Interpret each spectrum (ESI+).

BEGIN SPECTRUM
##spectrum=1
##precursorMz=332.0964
78.0417 (10) 79.0518 (12) 105.0325 (100)(C7H5O+) 106.0153 (8) 119.0362 (6)
121.0223 (12) 123.0427 (28)(C7H7O2+) 132.0466 (10) 142.9461 (11) 147.0329 (8)
149.0577 (18)(C9H9O2+) 151.0921 (11) 154.9408 (8) 202.1077 (6)(C9H16NO4+) 234.0572 (7)
243.0729 (9) 279.0535 (13) 285.0331 (10) 297.0535 (40) 298.0644 (8)
299.0744 (4) 315.0658 (11) 330.1001 (6)
END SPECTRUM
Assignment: Likely formula C13H14O9 ([M+NH4]+, ion C13H18NO9+). A better scan would help confirm this. tR 34 s.
Chance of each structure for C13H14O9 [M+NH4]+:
- 2-benzoyloxy-3,4,5-trihydroxyhexanedioic acid, O=C(OC(C(=O)O)C(O)C(O)C(O)C(=O)O)c1ccccc1, p=0.30
- not listed, p=0.70

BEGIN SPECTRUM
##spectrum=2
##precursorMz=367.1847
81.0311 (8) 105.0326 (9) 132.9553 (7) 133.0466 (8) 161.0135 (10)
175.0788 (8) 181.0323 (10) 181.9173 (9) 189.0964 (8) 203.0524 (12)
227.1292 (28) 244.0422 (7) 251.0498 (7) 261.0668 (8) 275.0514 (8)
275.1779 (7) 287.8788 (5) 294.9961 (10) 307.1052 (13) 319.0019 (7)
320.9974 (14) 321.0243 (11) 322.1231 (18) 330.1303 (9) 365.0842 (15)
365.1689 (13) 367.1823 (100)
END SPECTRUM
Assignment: Composition C18H27N2O6+; not identified further. A better scan would help confirm this. tR 38 s.

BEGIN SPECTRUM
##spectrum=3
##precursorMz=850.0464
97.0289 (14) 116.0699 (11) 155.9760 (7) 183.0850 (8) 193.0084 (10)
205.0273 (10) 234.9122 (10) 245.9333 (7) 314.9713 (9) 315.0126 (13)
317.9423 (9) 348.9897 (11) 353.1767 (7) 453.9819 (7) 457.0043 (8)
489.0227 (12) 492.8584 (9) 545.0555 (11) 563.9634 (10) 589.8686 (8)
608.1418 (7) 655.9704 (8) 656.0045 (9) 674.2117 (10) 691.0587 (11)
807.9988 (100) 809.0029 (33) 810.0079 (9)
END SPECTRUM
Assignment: Mass differences fit C3H6 to 807.9988. Small ions: 116.0699 C5H10NO2+. No formula scored well. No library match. tR 38 s.

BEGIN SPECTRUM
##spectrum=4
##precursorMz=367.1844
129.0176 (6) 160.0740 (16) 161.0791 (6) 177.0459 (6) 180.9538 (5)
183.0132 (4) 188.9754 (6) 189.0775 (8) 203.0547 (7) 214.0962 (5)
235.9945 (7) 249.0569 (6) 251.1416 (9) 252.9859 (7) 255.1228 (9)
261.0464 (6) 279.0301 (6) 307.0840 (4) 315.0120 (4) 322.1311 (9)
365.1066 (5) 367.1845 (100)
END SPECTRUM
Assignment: Composition C18H27N2O6+; not identified further. A better scan would help confirm this. tR 41 s.

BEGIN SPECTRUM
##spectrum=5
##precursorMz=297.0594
99.0813 (6) 105.0334 (100)(C7H5O+) 109.0645 (4)(C7H9O+) 119.0692 (6) 132.0366 (10)
145.1039 (10) 152.1471 (6) 154.0168 (9) 176.0326 (9) 192.9774 (8)
209.0512 (7) 224.0468 (11) 247.9902 (8) 251.0588 (7) 253.1339 (8)
261.0554 (9) 262.0650 (6) 266.9934 (6) 297.0591 (8)(precursor)
END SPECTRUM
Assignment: Likely formula C13H12O8 ([M+H]+, ion C13H13O8+). A better scan would help confirm this. tR 42 s.
Chance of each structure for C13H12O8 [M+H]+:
- 2-(2-benzoyloxy-2-oxoethyl)-2-hydroxybutanedioic acid, O=C(O)CC(O)(CC(=O)OC(=O)c1ccccc1)C(=O)O, p=0.08
- 2-benzoyloxypropane-1,2,3-tricarboxylic acid, O=C(O)CC(CC(=O)O)(OC(=O)c1ccccc1)C(=O)O, p=0.05
- not listed, p=0.87

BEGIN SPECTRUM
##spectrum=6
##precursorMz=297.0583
101.0598 (7)(C5H9O2+) 105.0337 (100)(C7H5O+) 105.1356 (12) 106.0264 (8) 123.0433 (7)(C7H7O2+)
183.0223 (10) 187.0446 (11) 223.0232 (7)(C10H7O6+ (C3H6O2 lost)) 255.9735 (5) 257.2585 (14)
261.1476 (7) 269.0573 (9)
END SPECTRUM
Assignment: Likely formula C13H12O8 ([M+H]+, ion C13H13O8+). A better scan would help confirm this. tR 43 s.
Chance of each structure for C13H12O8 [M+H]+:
- 2-(2-benzoyloxy-2-oxoethyl)-2-hydroxybutanedioic acid, O=C(O)CC(O)(CC(=O)OC(=O)c1ccccc1)C(=O)O, p=0.07
- 2-benzoyloxypropane-1,2,3-tricarboxylic acid, O=C(O)CC(CC(=O)O)(OC(=O)c1ccccc1)C(=O)O, p=0.05
- not listed, p=0.88

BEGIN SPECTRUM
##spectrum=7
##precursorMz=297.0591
95.0433 (9) 101.0526 (11) 105.0328 (100)(C7H5O+) 106.0451 (6) 147.0286 (5)(C5H7O5+)
147.0457 (5) 178.8970 (11) 193.0343 (7)(C6H9O7+) 208.0329 (8) 213.0605 (9)
246.9161 (6) 251.0496 (6) 265.9669 (12) 297.0577 (13)(precursor)
END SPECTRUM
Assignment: Likely formula C13H12O8 ([M+H]+, ion C13H13O8+). A better scan would help confirm this. tR 48 s.
Chance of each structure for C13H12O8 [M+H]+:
- 2-(2-benzoyloxy-2-oxoethyl)-2-hydroxybutanedioic acid, O=C(O)CC(O)(CC(=O)OC(=O)c1ccccc1)C(=O)O, p=0.08
- 2-benzoyloxypropane-1,2,3-tricarboxylic acid, O=C(O)CC(CC(=O)O)(OC(=O)c1ccccc1)C(=O)O, p=0.05
- not listed, p=0.87

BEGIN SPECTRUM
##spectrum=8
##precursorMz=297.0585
96.0824 (10) 105.0318 (100)(C7H5O+) 106.9377 (5) 168.0129 (16) 172.9731 (7)
177.0391 (16)(C6H9O6+) 203.0297 (7) 250.9707 (10) 251.0549 (8)(C12H11O6+ (CH2O2 lost)) 268.9622 (17)
275.0476 (10) 280.0954 (7) 288.0419 (18) 292.1683 (8) 295.1702 (9)
297.0604 (24)(precursor)
END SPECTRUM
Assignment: Likely formula C13H12O8 ([M+H]+, ion C13H13O8+). A better scan would help confirm this. tR 48 s.
Chance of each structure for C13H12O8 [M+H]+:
- 2-(2-benzoyloxy-2-oxoethyl)-2-hydroxybutanedioic acid, O=C(O)CC(O)(CC(=O)OC(=O)c1ccccc1)C(=O)O, p=0.08
- 2-benzoyloxypropane-1,2,3-tricarboxylic acid, O=C(O)CC(CC(=O)O)(OC(=O)c1ccccc1)C(=O)O, p=0.05
- not listed, p=0.87

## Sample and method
Source: Citrus sinensis
Acquired on: maXis 4G
Study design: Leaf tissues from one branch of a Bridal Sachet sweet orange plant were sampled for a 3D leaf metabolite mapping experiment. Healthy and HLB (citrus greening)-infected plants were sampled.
Run details: material: leaf; extract: ethanol (100%)
Data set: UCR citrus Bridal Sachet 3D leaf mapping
Keywords: citrus, orange, HLB, greening, leaf
